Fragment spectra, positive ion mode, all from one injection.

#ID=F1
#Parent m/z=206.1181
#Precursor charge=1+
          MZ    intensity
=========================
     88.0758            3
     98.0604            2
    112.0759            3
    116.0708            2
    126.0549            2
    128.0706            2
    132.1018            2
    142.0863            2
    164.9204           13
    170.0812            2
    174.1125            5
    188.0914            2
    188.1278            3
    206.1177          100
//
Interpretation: Best ion formula, uncertain: C12H16NO2+. Another ion of the same compound would help confirm this. Retention time: 58 s.

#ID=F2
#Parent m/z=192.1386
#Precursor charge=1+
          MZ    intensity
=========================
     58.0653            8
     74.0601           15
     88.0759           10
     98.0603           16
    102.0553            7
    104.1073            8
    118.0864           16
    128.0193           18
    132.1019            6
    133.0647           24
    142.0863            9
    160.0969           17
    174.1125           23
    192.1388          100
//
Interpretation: C12H18NO+; most likely C12H17NO as [M+H]+. No structure assigned. Retention time: 60 s.

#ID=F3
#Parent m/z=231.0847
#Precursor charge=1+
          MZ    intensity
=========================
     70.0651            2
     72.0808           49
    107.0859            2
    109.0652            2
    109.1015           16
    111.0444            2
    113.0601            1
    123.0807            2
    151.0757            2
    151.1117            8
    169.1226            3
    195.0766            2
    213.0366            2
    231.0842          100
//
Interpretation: Best ion formula, uncertain: C8H16NaO6+. This spectrum alone may not be enough to confirm it. Retention time: 59 s.

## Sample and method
Source given for the study: environmental samples
MS platform: Q Exactive
Material: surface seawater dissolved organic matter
Setting: pier surface seawater
Extract: solid phase extraction (PPL)
Method: positive mode, MS2 DDA, Q Exactive
Study: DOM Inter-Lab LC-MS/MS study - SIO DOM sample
